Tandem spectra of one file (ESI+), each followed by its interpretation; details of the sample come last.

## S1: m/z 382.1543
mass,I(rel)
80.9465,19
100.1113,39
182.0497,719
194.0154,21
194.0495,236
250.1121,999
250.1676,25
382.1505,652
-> Neutral losses: C5H8O4 to 250.1121. No formula scored well. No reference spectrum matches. Retention time: 11.8 min. Collision energy 32.

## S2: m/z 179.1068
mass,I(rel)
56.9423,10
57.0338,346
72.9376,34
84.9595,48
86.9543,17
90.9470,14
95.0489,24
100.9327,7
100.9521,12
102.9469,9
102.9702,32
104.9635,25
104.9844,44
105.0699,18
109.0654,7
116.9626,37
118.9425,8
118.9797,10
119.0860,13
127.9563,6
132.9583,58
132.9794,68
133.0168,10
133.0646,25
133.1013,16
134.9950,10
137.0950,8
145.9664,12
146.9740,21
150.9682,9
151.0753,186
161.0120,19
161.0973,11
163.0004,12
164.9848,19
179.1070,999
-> Ion C11H15O2+, likely [M+H]+ of C11H14O2; structure open. Estimated probability 0.89. Retention time: 11.8 min. Collision energy 32.
Fragment ions: 57.0338 C3H5O+; 95.0489 C6H7O+; 105.0699 C8H9+; 133.0646 C9H9O+; 133.1013 C10H13+; 151.0753 C9H11O2+; 179.1070 precursor
Candidates for C11H14O2 [M+H]+, with the chance of each: 1-(4-ethoxyphenyl)propan-1-one, CCOc1ccc(C(=O)CC)cc1, p=19%; other, p=81%

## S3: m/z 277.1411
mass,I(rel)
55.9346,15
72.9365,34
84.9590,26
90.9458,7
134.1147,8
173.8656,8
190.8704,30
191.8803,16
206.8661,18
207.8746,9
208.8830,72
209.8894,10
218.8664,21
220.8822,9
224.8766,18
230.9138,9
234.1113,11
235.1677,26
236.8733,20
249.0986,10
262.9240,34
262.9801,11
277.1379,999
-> Likely inorganic or metal-containing ion. Estimated probability 0.80. Retention time: 11.8 min. Collision energy 32.

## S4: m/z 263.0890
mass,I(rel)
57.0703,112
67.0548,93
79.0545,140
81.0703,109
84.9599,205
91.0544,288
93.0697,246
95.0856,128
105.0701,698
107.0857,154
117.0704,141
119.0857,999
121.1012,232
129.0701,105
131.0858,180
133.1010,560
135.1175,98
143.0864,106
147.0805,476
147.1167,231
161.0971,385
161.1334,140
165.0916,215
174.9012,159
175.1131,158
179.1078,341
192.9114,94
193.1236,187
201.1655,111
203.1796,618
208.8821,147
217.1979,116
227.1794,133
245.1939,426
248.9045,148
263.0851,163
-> Ion C12H16NaO5+, likely [M+Na]+ of C12H16O5; structure open. A better scan would help confirm this. Estimated probability 0.88. The spectrum may be mixed. Retention time: 11.8 min. Collision energy 32.
Fragment ions: 57.0703 C4H9+; 67.0548 C5H7+; 79.0545 C6H7+; 81.0703 C6H9+; 91.0544 C7H7+; 93.0697 C7H9+; 95.0856 C7H11+; 105.0701 C8H9+; 107.0857 C8H11+; 117.0704 C9H9+; 119.0857 C9H11+; 121.1012 C9H13+; 129.0701 C10H9+; 131.0858 C10H11+; 133.1010 C10H13+; 135.1175 C10H15+; 143.0864 C11H11+; 147.0805 C10H11O+; 161.0971 C11H13O+; 165.0916 C10H13O2+
Candidates for C12H16O5 [M+Na]+, with the chance of each: CMPF, CCCc1oc(CCC(=O)O)c(C(=O)O)c1C, p=21%; 2-carboxyethyl-5-furanpentanoic acid, O=C(O)CCCCc1ccc(CCC(=O)O)o1, p=5%; CCCC1CC2=C(C(=O)O1)C(O)C(O)CC2=O, p=3%; other, p=71%

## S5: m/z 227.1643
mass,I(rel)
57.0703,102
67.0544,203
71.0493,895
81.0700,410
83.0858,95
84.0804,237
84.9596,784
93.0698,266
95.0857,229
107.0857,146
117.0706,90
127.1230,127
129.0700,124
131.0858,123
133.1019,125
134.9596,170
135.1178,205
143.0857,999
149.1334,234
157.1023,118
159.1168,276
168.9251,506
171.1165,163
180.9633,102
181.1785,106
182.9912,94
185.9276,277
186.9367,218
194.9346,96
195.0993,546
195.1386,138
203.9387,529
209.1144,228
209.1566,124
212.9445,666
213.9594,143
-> Fragments with one fitting formula: 107.0857 C8H11+, 95.0857 C7H11+, 93.0698 C7H9+, 83.0858 C6H11+, 81.0700 C6H9+, 71.0493 C4H7O+, 67.0544 C5H7+, 57.0703 C4H9+. No formula scored well. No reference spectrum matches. The spectrum may be mixed. Retention time: 11.8 min. Collision energy 32.

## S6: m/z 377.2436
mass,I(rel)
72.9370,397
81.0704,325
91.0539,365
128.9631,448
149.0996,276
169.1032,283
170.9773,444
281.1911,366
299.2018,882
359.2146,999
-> Tentative composition C21H33N2O4+. A better scan would help confirm this. The spectrum may be mixed. Retention time: 11.8 min. Collision energy 32.

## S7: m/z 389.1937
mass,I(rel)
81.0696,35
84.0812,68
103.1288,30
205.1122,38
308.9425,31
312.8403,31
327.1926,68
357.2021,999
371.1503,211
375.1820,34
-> Ion C20H30NaO6+, likely [M+Na]+ of C20H30O6; structure open. The spectrum may be mixed. Retention time: 11.8 min. Collision energy 32.

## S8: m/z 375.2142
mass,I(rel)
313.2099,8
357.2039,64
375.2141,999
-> Tentative composition C20H32NaO5+. Estimated probability 0.78. Retention time: 11.8 min. Collision energy 32.
Fragment ions: 357.2039 C20H30NaO4+; 375.2141 precursor
Candidates for C20H32O5 [M+Na]+, with the chance of each: Prostaglandin E2, CCCCCC(O)C=CC1C(O)CC(=O)C1CC=CCCCC(=O)O, p=17%; PGI2, CCCCCC(O)C=CC1C(O)CC2OC(=CCCCC(=O)O)CC21, p=8%; other, p=75%

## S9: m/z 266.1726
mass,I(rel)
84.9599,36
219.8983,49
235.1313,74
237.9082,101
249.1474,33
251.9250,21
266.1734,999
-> Likely inorganic or metal-containing ion. A better scan would help confirm this. Estimated probability 0.78. Retention time: 11.8 min. Collision energy 32.

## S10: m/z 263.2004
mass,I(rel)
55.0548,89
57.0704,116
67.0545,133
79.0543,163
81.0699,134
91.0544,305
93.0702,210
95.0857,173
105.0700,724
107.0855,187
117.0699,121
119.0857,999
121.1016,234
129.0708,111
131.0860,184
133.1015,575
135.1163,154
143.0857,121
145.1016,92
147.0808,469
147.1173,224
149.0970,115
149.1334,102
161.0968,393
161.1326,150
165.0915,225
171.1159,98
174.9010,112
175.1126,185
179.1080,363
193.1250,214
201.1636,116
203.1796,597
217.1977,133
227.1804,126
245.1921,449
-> Neutral losses: 2 H2O to 227.1804, C2H4O2 to 203.1796. Tentative formulas, best first: C17H27O2+ 0.94. If C17H27O2+: main product ions: 227.1804 C17H23+, 203.1796 C15H23+, 201.1636 C15H21+, 175.1126 C12H15O+, 165.0915 C10H13O2+, 161.1326 C12H17+, 161.0968 C11H13O+, 149.1334 C11H17+, 149.0970 C10H13O+, 147.1173 C11H15+, 147.0808 C10H11O+, 145.1016 C11H13+, 143.0857 C11H11+, 135.1163 C10H15+, 133.1015 C10H13+, 131.0860 C10H11+, 129.0708 C10H9+, 121.1016 C9H13+, 119.0857 C9H11+, 117.0699 C9H9+, 107.0855 C8H11+, 105.0700 C8H9+, 95.0857 C7H11+, 93.0702 C7H9+, 91.0544 C7H7+, 81.0699 C6H9+, 79.0543 C6H7+, 67.0545 C5H7+, 57.0704 C4H9+, 55.0548 C4H7+. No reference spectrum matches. Retention time: 11.8 min. Collision energy 32.

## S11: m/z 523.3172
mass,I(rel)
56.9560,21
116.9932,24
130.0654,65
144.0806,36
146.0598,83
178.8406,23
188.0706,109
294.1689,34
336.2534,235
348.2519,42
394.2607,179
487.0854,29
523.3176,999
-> Tentative composition C31H43N2O5+. Estimated probability 0.78. Retention time: 11.8 min. Collision energy 32.
Fragment ions: 116.9932 C2HN2O4+; 130.0654 C9H8N+; 144.0806 C10H10N+; 146.0598 C9H8NO+; 188.0706 C11H10NO2+; 336.2534 C20H34NO3+; 394.2607 C25H34N2O2+•; 523.3176 precursor

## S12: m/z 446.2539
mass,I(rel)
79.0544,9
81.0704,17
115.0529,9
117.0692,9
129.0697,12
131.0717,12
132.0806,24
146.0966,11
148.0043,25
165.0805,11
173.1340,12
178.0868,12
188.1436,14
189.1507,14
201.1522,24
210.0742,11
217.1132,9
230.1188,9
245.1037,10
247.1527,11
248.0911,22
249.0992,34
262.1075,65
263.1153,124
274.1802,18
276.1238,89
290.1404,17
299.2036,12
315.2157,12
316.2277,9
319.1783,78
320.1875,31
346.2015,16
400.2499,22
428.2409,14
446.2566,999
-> Tentative composition C25H36NO6+. Estimated probability 0.59. The spectrum may be mixed. Retention time: 11.8 min. Collision energy 32.
Fragment ions: 79.0544 C6H7+; 81.0704 C6H9+; 117.0692 C9H9+; 129.0697 C10H9+; 132.0806 C9H10N+; 146.0966 C10H12N+; 178.0868 C10H12NO2+; 188.1436 C13H18N+; 189.1507 C13H19N+•; 201.1522 C14H19N+•; 248.0911 C13H14NO4+; 249.0992 C13H15NO4+•; 262.1075 C14H16NO4+; 263.1153 C14H17NO4+•; 274.1802 C17H24NO2+; 276.1238 C15H18NO4+; 315.2157 C17H31O5+; 316.2277 C20H30NO2+; 319.1783 C18H25NO4+•; 346.2015 C20H28NO4+; 400.2499 C24H34NO4+; 446.2566 precursor

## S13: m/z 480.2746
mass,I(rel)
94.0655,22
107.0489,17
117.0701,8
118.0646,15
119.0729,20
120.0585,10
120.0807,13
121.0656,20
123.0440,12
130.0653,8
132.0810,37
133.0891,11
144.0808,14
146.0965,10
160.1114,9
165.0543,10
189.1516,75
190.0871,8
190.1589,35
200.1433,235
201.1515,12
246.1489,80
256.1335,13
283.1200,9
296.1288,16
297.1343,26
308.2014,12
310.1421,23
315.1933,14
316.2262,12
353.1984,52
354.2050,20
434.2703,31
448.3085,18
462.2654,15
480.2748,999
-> Ion C29H38NO5+, likely [M+H]+ of C29H37NO5; structure open. Estimated probability 0.75. Retention time: 11.8 min. Collision energy 32.
Fragment ions: 94.0655 C6H8N+; 107.0489 C7H7O+; 118.0646 C8H8N+; 120.0807 C8H10N+; 121.0656 C8H9O+; 123.0440 C7H7O2+; 132.0810 C9H10N+; 144.0808 C10H10N+; 146.0965 C10H12N+; 165.0543 C9H9O3+; 189.1516 C13H19N+•; 190.1589 C13H20N+; 200.1433 C14H18N+; 246.1489 C15H20NO2+; 256.1335 C16H18NO2+; 296.1288 C18H18NO3+; 308.2014 C21H26NO+; 316.2262 C20H30NO2+; 353.1984 C22H27NO3+•; 434.2703 C28H36NO3+; 462.2654 C29H36NO4+; 480.2748 precursor

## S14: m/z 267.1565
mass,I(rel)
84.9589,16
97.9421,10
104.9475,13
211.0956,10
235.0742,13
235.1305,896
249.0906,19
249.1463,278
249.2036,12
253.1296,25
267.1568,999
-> Ion C13H24NaO4+, likely [M+Na]+ of C13H24O4; structure open. A better scan would help confirm this. Estimated probability 0.79. Retention time: 11.8 min. Collision energy 32.
Fragment ions: 235.1305 C12H20NaO3+; 249.1463 C13H22NaO3+; 267.1568 precursor
Candidates for C13H24O4 [M+Na]+, with the chance of each: Brassylic acid, O=C(O)CCCCCCCCCCCC(=O)O, p=12%; other, p=88%

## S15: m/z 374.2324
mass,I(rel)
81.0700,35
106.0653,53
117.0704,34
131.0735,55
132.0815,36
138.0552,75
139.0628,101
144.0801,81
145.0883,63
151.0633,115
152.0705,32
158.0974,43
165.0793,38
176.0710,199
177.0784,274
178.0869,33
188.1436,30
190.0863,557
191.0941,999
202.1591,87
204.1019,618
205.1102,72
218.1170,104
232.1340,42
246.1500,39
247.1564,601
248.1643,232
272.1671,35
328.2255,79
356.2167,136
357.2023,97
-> Tentative formulas, best first: C22H32NO4+ 0.96. If C22H32NO4+: assigned ions: 248.1643 C15H22NO2+, 232.1340 C14H18NO2+, 218.1170 C13H16NO2+, 204.1019 C12H14NO2+, 202.1591 C14H20N+, 190.0863 C11H12NO2+, 176.0710 C10H10NO2+, 158.0974 C11H12N+, 144.0801 C10H10N+, 138.0552 C7H8NO2+, 106.0653 C7H8N+. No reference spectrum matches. The spectrum may be mixed. Retention time: 11.8 min. Collision energy 32.

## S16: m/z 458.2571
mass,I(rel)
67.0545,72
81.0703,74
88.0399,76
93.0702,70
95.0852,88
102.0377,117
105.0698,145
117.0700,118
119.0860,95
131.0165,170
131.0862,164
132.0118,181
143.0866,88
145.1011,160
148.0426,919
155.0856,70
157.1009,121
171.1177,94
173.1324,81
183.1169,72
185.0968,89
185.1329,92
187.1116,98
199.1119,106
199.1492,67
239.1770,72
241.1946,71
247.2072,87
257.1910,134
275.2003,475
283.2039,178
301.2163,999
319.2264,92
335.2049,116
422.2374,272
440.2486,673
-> Ion C23H40NO6S+, likely [M+H]+ of C23H39NO6S; structure open. Estimated probability 0.86. Retention time: 11.8 min. Collision energy 32.
Fragment ions: 67.0545 C5H7+; 81.0703 C6H9+; 88.0399 C3H6NO2+; 93.0702 C7H9+; 95.0852 C7H11+; 102.0377 C4H8NS+; 105.0698 C8H9+; 117.0700 C9H9+; 119.0860 C9H11+; 131.0165 C5H7O2S+; 131.0862 C10H11+; 132.0118 C4H6NO2S+; 145.1011 C11H13+; 148.0426 C5H10NO2S+; 155.0856 C12H11+; 157.1009 C12H13+; 171.1177 C13H15+; 173.1324 C13H17+; 183.1169 C14H15+; 185.0968 C13H13O+; 185.1329 C14H17+; 187.1116 C13H15O+; 199.1119 C14H15O+; 199.1492 C15H19+; 241.1946 C18H25+; 257.1910 C18H25O+; 275.2003 C18H27O2+; 301.2163 C20H29O2+; 319.2264 C20H31O3+; 335.2049 C20H31O2S+; 422.2374 C23H36NO4S+
Candidates for C23H39NO6S [M+H]+, with the chance of each: eLTB3, CCCCCC=CCC(O)CC=CC=CC(SCC(N)C(=O)O)C(O)CCCC(=O)O, p=10%; other, p=90%

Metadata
Organism: Homo sapiens
Mass spectrometer: Thermo Q Exactive HF-X Orbitrap
This injection: clinical group: normal semen quality; birth outcome: Live birth; material: seminal plasma; seminal quality: NSQ
Study: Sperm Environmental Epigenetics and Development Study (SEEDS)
